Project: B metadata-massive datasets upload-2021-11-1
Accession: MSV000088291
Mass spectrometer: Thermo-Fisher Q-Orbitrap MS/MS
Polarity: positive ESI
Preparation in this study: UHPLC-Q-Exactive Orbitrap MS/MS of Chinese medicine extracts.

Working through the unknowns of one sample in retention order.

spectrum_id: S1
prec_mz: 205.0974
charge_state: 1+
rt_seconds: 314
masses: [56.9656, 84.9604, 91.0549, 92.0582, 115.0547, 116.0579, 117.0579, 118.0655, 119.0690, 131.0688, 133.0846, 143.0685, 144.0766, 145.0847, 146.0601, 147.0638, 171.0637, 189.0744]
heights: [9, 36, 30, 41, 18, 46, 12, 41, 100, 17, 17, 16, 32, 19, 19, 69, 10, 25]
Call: The ion is C11H13N2O2+. Some main peaks are unassigned, so the spectrum may be mixed.

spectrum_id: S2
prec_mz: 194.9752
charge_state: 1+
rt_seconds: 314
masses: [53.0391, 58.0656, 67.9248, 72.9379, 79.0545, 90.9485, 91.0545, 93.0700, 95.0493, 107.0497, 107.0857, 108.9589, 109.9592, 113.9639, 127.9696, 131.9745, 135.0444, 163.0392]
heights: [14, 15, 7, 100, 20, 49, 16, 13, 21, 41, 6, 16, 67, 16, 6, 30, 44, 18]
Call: Not annotated.

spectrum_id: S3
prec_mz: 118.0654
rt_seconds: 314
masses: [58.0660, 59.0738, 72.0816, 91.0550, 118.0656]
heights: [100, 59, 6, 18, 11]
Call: The ion is C8H8N+.

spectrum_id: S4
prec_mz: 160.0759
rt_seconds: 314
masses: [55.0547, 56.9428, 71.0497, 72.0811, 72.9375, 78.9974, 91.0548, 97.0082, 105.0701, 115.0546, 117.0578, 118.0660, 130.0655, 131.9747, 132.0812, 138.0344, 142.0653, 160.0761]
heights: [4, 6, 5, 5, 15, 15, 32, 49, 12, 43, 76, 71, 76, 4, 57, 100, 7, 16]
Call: The ion is C10H10NO+. (p = 0.99).
Annotated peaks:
- 160.0761 = precursor
- 142.0653 = C10H8N+
- 132.0812 = C9H10N+
- 130.0655 = C9H8N+
- 118.0660 = C8H8N+
- 117.0578 = C8H7N+•
- 115.0546 = C9H7+
- 105.0701 = C8H9+
- 91.0548 = C7H7+
- 71.0497 = C4H7O+
- 55.0547 = C4H7+

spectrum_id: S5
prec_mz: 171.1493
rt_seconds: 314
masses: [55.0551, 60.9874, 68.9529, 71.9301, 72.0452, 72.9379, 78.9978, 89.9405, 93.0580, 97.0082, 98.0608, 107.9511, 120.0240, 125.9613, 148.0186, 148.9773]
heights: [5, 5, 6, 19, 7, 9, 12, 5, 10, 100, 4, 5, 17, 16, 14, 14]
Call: Tentative composition C9H19N2O+. The call may need more than this one scan. Some main peaks are unassigned, so the spectrum may be mixed.

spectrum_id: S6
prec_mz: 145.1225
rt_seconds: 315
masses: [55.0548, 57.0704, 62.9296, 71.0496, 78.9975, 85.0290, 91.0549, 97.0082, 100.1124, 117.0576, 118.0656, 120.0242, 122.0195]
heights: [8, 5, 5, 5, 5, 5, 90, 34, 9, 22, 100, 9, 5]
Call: Ion C8H17O2+, likely [M+H]+ of C8H16O2; structure open. Some main peaks are unassigned, so the spectrum may be mixed.

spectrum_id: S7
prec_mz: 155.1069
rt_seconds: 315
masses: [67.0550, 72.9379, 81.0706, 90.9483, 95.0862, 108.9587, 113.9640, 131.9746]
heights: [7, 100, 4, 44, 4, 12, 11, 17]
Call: Ion C9H15O2+, likely [M+H]+ of C9H14O2; structure open. Some main peaks are unassigned, so the spectrum may be mixed.

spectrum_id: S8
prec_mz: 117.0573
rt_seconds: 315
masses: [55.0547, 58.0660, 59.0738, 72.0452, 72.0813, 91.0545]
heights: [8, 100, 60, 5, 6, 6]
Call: Fragments with one fitting formula: 55.0547 C4H7+.
